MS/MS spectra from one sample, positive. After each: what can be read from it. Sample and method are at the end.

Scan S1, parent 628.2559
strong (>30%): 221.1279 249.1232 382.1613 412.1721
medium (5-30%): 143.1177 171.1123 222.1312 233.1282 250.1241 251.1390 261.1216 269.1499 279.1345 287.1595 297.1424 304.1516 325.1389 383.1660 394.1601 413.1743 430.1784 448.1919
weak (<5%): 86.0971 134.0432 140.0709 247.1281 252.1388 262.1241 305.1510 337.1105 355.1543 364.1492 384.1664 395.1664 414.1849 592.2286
Formula candidates: C24H42N3O16+ 0.11. Retention 27 s.

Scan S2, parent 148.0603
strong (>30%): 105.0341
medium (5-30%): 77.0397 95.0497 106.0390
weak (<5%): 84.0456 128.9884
Ion formula probably C5H10NO4+. Some main peaks are unassigned, so the spectrum may be mixed. Retention 20 s.

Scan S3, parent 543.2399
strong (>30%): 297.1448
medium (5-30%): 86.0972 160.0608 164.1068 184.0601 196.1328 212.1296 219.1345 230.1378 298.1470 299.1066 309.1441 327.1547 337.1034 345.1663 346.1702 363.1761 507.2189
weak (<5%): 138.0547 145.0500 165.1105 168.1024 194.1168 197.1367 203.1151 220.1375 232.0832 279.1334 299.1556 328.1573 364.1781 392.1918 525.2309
Ion formula probably C21H39N2O14+. Retention 22 s.
Peaks:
m/z 86.0972 C5H12N+
m/z 160.0608 C6H10NO4+
m/z 164.1068 C10H14NO+
m/z 184.0601 C8H10NO4+
m/z 196.1328 C11H18NO2+
m/z 212.1296 C11H18NO3+
m/z 219.1345 C9H19N2O4+
m/z 230.1378 C11H20NO4+
m/z 297.1448 C14H21N2O5+
m/z 299.1066 C9H19N2O9+
m/z 363.1761 C15H27N2O8+
m/z 507.2189 C21H35N2O12+ (2 H2O lost)
m/z 525.2309 C21H37N2O13+ (H2O lost)

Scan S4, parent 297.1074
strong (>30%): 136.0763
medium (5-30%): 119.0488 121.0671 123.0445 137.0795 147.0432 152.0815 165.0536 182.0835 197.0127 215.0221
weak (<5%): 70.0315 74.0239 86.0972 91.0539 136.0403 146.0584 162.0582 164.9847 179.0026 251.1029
[M+H]+ of C13H16N2O6; best candidate, uncertain: NC(CC(=O)NC(Cc1ccc(O)cc1)C(=O)O)C(=O)O. Retention 27 s.
Ranked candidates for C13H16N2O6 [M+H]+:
NC(CC(=O)NC(Cc1ccc(O)cc1)C(=O)O)C(=O)O 61%
Aspartyltyrosine, NC(CC(=O)O)C(=O)NC(Cc1ccc(O)cc1)C(=O)O 12%
NC(CC(=O)OC(=O)C(N)Cc1ccc(O)cc1)C(=O)O 3%
not listed 24%
Peaks:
m/z 119.0488 C8H7O+
m/z 123.0445 C7H7O2+
m/z 136.0763 C8H10NO+
m/z 147.0432 C9H7O2+
m/z 165.0536 C9H9O3+

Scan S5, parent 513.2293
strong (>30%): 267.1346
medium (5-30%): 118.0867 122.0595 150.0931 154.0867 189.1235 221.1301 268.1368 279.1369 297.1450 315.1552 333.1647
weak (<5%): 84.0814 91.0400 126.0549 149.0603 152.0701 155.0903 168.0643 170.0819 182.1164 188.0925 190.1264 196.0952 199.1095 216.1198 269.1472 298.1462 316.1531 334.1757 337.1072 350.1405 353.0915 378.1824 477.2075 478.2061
Losses from the precursor: C6H12O6 to 333.1647, C12H20O10 to 189.1235. By mass alone: 118.0867 C5H12NO2+. Formula candidates: C20H37N2O13+ 0.35. Retention 23 s.

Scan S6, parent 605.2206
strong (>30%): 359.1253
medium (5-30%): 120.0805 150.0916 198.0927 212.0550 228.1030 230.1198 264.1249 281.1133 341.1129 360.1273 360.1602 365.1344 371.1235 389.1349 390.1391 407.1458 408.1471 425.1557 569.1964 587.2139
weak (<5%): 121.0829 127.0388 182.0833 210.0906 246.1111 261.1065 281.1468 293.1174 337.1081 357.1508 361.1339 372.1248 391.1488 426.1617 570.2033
Ion formula probably C25H37N2O15+. Retention 29 s.
Ranked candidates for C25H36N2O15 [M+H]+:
O=C(O)CC(NC(=O)C(Cc1ccccc1)NCC1(O)OCC(O)C(OC2OC(CO)C(O)C(O)C2O)C1O)C(=O)O (in silico) 12%
not listed 88%
Peaks:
m/z 120.0805 C8H10N+
m/z 150.0916 C9H12NO+
m/z 198.0927 C13H12NO+
m/z 212.0550 C9H10NO5+
m/z 228.1030 C14H14NO2+
m/z 230.1198 C14H16NO2+
m/z 264.1249 C14H18NO4+
m/z 281.1133 C13H17N2O5+
m/z 360.1602 C23H22NO3+
m/z 365.1344 C17H21N2O7+
m/z 425.1557 C19H25N2O9+
m/z 569.1964 C25H33N2O13+ (2 H2O lost)
m/z 587.2139 C25H35N2O14+ (H2O lost)

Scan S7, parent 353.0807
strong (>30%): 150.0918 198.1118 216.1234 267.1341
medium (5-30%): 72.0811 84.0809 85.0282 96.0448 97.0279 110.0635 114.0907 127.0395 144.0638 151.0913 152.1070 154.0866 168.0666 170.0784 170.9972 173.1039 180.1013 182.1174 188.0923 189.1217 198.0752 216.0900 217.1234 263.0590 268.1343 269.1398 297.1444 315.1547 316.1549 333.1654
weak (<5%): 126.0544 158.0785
Ion formula probably C15H23NaO2PS2+. This scan alone may not settle the call. Some main peaks are unassigned, so the spectrum may be mixed. Retention 20 s.

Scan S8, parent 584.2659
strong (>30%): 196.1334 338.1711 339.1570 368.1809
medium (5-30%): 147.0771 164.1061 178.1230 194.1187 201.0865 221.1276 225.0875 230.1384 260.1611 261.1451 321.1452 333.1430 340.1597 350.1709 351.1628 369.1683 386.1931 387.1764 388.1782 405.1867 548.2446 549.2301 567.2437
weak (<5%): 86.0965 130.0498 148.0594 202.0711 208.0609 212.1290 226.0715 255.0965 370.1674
Losses from the precursor: H2O + NH3 to 549.2301, C12H20O10 to 260.1611. Retention 24 s.

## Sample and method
Source: Homo sapiens
Instrument: maXis
Preparation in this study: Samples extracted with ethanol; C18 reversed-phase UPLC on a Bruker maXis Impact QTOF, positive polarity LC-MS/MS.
Method: C18 RP-UPLC maXis Impact positive mode
Clinical group: healthy late preterm infant
Material: feces
